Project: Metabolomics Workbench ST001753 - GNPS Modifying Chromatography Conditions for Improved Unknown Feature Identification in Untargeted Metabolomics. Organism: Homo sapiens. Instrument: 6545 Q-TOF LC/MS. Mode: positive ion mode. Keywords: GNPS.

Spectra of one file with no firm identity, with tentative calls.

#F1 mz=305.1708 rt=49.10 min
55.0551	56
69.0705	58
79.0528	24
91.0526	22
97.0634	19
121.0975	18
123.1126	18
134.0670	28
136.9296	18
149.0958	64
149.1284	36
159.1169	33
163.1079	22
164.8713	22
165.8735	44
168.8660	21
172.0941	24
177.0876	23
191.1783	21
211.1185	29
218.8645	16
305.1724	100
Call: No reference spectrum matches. Formula candidates: C13H25N2O6+ (50% of fragment height). Small ions: 69.0705 C5H9+, 55.0551 C4H7+.

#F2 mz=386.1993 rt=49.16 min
55.0538	21	C4H7+
56.0583	31
67.0543	49	C5H7+
69.0691	59	C5H9+
71.0510	37
71.0854	24	C5H11+
85.0288	77	C4H5O2+
95.0872	39
100.1125	24	C6H14N+
105.0692	57	C8H9+
142.0470	25
144.0996	29
160.0599	100	C6H10NO4+
181.1230	25	C11H17O2+
183.0443	40	C12H7O2+
190.0950	29
223.1668	37
225.1096	25
256.8844	26
279.1376	23
279.8200	22
280.1730	42	C16H26NOS+
Call: Ion formula probably C19H32NO5S+. This spectrum alone may not be enough to confirm it.

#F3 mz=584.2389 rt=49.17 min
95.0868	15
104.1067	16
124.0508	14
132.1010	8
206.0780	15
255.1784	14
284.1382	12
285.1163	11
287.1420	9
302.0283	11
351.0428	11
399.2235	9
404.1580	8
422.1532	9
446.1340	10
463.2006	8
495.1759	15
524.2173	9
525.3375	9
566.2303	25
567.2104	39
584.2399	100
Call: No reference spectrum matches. No formula scored well. Neutral losses: NH3 to 567.2104, H2O to 566.2303, C2H4O2 to 524.2173. Small ions: 104.1067 C5H14NO+. Often a marker: 104.1067 (choline); isomers are possible.

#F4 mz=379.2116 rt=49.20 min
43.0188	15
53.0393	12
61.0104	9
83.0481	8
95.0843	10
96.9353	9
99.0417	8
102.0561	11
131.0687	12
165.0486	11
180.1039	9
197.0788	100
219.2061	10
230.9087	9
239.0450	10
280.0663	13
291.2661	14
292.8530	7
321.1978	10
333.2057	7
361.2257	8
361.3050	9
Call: Ion formula probably C21H31O6+. Some main peaks are unassigned, so the spectrum may be mixed.

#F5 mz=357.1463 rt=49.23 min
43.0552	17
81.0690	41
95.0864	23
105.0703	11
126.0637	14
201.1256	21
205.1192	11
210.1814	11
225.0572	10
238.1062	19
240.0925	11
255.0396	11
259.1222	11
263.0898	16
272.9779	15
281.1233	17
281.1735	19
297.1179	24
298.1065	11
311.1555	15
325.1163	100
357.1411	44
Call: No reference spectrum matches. No formula scored well. Small ions: 105.0703 C8H9+, 95.0864 C7H11+, 43.0552 C3H7+.

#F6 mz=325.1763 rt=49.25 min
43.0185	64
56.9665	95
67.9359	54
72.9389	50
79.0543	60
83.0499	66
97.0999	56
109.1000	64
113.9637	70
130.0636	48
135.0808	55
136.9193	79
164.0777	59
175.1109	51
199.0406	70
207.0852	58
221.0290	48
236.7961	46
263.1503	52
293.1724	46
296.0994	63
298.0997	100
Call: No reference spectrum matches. No formula scored well. Small ions: 135.0808 C9H11O+, 97.0999 C7H13+, 83.0499 C5H7O+, 79.0543 C6H7+, 43.0185 C2H3O+.

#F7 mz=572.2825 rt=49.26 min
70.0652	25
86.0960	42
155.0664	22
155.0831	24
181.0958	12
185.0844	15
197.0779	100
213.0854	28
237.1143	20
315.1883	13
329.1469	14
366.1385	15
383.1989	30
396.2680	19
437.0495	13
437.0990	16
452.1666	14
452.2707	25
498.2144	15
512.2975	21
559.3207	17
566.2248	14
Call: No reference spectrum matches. No formula scored well. Small ions: 86.0960 C5H12N+, 70.0652 C4H8N+. Often a marker: 86.0960 (leucine or isoleucine immonium), 70.0652 (proline immonium); isomers are possible.

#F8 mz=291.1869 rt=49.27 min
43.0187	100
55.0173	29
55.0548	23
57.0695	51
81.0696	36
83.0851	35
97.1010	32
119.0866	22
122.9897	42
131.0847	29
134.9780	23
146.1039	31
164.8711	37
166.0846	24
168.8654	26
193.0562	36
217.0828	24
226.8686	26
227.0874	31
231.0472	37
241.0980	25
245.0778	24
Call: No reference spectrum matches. No formula scored well. Small ions: 97.1010 C7H13+, 83.0851 C6H11+, 81.0696 C6H9+, 57.0695 C4H9+, 55.0548 C4H7+, 55.0173 C3H3O+, 43.0187 C2H3O+.

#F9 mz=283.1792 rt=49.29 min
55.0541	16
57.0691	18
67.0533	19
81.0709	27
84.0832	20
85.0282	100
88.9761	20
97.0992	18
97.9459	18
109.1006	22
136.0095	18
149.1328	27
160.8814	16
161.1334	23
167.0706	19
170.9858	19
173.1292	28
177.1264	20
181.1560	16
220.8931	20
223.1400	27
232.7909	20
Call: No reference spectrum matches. No formula scored well. Small ions: 161.1334 C12H17+, 149.1328 C11H17+, 109.1006 C8H13+, 81.0709 C6H9+, 57.0691 C4H9+, 55.0541 C4H7+.

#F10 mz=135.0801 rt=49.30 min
41.0394	55	C3H5+ loss of C6H6O
46.9871	47
55.0181	16	C3H3O+ loss of C6H8
55.9336	13
59.9304	18
66.9861	32
67.0293	32
67.0513	7
70.9407	9
70.9573	18
73.9525	21
74.9360	9
74.9600	8
77.0387	86	C6H5+ loss of C3H6O
78.0463	35	C6H6+•
79.0539	31	C6H7+ loss of C3H4O
91.0542	56	C7H7+ loss of C2H4O
93.0700	43	C7H9+ loss of C2H2O
105.0695	50	C8H9+ loss of CH2O
107.0484	100	C7H7O+ loss of C2H4
120.0709	20
135.0789	43	precursor
Call: C9H11O+; most likely C9H10O as [M+H]+. No structure assigned.
Candidates for C9H10O [M+H]+, with the chance of each: 6% Chromane, c1ccc2c(c1)CCCO2; 5% 4-Ethylbenzaldehyde, CCc1ccc(C=O)cc1; 4% 4-Methylacetophenone, CC(=O)c1ccc(C)cc1; 4% 3'-Methylacetophenone, CC(=O)c1cccc(C)c1; 81% none of these

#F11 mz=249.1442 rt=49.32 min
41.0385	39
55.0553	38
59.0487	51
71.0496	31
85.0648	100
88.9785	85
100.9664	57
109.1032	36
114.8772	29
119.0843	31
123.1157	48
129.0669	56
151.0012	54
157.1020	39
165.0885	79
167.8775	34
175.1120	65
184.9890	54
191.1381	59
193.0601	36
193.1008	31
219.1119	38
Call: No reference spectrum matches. No formula scored well. Small ions: 157.1020 C12H13+, 71.0496 C4H7O+, 59.0487 C3H7O+, 55.0553 C4H7+, 41.0385 C3H5+.

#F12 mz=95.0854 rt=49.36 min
40.9690	6
41.0390	51	C3H5+ loss of C4H6
43.0545	3
44.9912	12
45.9794	5
46.9885	21
53.0390	26	C4H5+ loss of C3H6
54.0343	32
55.0543	100	C4H7+ loss of C3H4
62.9822	90
65.0384	22	C5H5+ loss of C2H6
67.0542	33	C5H7+ loss of C2H4
68.0148	7
69.0708	4	C5H9+ loss of C2H2
76.9969	5
77.0393	67
79.0553	11	C6H7+ loss of CH4
91.0503	16
95.0851	31	precursor
Call: Ion formula probably C7H11+. This spectrum alone may not be enough to confirm it.

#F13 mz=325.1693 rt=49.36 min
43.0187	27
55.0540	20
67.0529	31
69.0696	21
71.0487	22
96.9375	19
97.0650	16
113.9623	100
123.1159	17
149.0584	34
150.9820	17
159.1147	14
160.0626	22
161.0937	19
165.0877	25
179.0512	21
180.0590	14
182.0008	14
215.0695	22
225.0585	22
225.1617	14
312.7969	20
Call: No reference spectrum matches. No formula scored well. Small ions: 69.0696 C5H9+, 55.0540 C4H7+, 43.0187 C2H3O+.

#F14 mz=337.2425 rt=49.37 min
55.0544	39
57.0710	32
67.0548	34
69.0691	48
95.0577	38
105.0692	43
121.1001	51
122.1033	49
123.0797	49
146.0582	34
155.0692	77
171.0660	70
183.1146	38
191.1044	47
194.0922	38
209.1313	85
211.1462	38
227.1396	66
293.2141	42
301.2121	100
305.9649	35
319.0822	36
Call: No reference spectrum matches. No formula scored well. Small ions: 69.0691 C5H9+, 67.0548 C5H7+, 57.0710 C4H9+, 55.0544 C4H7+.

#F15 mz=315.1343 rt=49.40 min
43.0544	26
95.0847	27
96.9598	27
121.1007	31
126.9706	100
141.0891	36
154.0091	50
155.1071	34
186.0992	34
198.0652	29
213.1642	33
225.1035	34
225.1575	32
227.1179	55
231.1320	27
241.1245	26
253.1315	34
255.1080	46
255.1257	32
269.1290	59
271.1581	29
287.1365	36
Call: Ion formula probably C17H19N2O4+.
